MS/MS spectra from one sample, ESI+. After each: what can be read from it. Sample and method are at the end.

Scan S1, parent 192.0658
Very strong (>50%) | 192.0664 [C10H10NO3+ (precursor)] 177.0429 [C9H7NO3+•]
Medium (5-20%) | 133.0279 [C8H5O2+ loss of C2H5NO] 178.0474 178.0291 161.0611
Weak (<5%) | 161.0772 105.0734 106.0655 [C7H8N+ loss of C3H2O3] 135.0419 176.0533 188.7964 107.0498 [C7H7O+ loss of C3H3NO2] 149.0618
Result: Likely formula C10H9NO3 ([M+H]+, ion C10H10NO3+). Retention time: 1.4 min.

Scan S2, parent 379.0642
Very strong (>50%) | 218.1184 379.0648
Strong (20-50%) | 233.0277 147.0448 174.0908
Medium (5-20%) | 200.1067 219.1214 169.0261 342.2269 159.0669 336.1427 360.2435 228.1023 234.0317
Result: The ion is C15H16NaO10+. Retention time: 1.4 min.

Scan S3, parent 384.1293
Very strong (>50%) | 222.0764 [C11H12NO4+ loss of C6H10O5] 384.1297 [C17H22NO9+ (precursor)] 177.0552 [C10H9O3+] 207.0528 [C10H9NO4+•]
Medium (5-20%) | 145.0283 [C9H5O2+] 223.0797 220.0978 [C12H14NO3+ loss of C5H8O6] 208.0556 382.1805 117.0333 [C8H5O+]
Weak (<5%) | 178.0559 149.0594 224.0816
Result: Likely formula C17H21NO9 ([M+H]+, ion C17H22NO9+). Retention time: 1.4 min.

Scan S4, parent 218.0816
Very strong (>50%) | 218.0816 [C12H12NO3+ (precursor)]
Medium (5-20%) | 173.0838 [C11H11NO+•] 200.0711 [C12H10NO2+ loss of H2O]
Weak (<5%) | 159.0672 [C10H9NO+•] 174.0900 172.0769 144.0798 158.0594 [C10H8NO+ loss of C2H4O2] 86.0969 201.0753 132.0565 131.0497 [C9H7O+ loss of C3H5NO2] 160.0726 146.0941
Result: Likely formula C12H11NO3 ([M+H]+, ion C12H12NO3+). This scan alone may not settle the call. Retention time: 1.4 min.
Chance of each structure for C12H11NO3 [M+H]+: 2-(1-methyl-4-oxoquinolin-2-yl)acetic acid, Cn1c(CC(=O)O)cc(=O)c2ccccc21 0.31; 2-(1-methyl-2-oxoquinolin-4-yl)acetic acid, Cn1c(=O)cc(CC(=O)O)c2ccccc21 0.04; not listed 0.65

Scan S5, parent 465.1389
Very strong (>50%) | 193.0494 [C10H9O4+] 177.0552 [C10H9O3+] 364.1621
Strong (20-50%) | 202.1076 145.0287 [C9H5O2+] 328.1388 346.1471 176.0684 111.0434 [C6H7O2+] 178.0585
Medium (5-20%) | 380.1701 83.0498 [C5H7O+] 289.0497 261.0786
Result: The ion is C22H25O11+. This scan alone may not settle the call. Retention time: 1.6 min.

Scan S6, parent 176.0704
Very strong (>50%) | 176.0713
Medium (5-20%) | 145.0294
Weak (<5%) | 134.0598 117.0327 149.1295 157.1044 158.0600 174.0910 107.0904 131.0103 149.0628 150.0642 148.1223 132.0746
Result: Likely formula C10H9NO2 ([M+H]+, ion C10H10NO2+). Retention time: 1.8 min.

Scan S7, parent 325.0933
Very strong (>50%) | 163.0396 [C9H7O3+ loss of C7H6N4O]
Medium (5-20%) | 145.0509 [C7H5N4+ loss of C9H8O4] 85.0290 [C4H5O2+] 323.0741 164.0432 119.0487 [C8H7O+] 127.0391 [C6H7O3+ loss of C10H6N4O] 116.0721
Weak (<5%) | 109.0264 133.0297 162.0568 120.0792 176.1161 129.0700
Result: Likely formula C16H12N4O4 ([M+H]+, ion C16H13N4O4+). Retention time: 1.4 min.

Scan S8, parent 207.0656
Very strong (>50%) | 207.0659 [C11H11O4+ (precursor)] 175.0388 [C10H7O3+ loss of CH4O]
Strong (20-50%) | 147.0433 [C9H7O2+ coumaroyl acylium] 119.0497 [C8H7O+ loss of C3H4O3]
Medium (5-20%) | 189.0558 [C11H9O3+ loss of H2O] 91.0552 [C7H7+ benzyl/tropylium] 149.0241 [C8H5O3+ loss of C3H6O] 135.0434 [C8H7O2+ loss of C3H4O2] 176.0437
Weak (<5%) | 120.0531 147.1181 157.0448 132.0228 177.0547
Result: Likely Sinapic acid, COc1cc(C=CC(=O)O)cc(OC)c1O (C11H12O5, [M+H-H2O]+). Class: Cinnamic acids and derivatives. Retention time: 1.7 min.
Chance of each structure for C11H12O5 [M+H-H2O]+: Sinapic acid, COc1cc(C=CC(=O)O)cc(OC)c1O 0.80; not listed 0.20

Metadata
Source: Citrus sinensis
MS platform: maXis 4G
Preparation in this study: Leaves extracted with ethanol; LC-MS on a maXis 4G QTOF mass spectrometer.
Material: leaf
Extract: ethanol
Method: maXis 4G LC-MS
Project: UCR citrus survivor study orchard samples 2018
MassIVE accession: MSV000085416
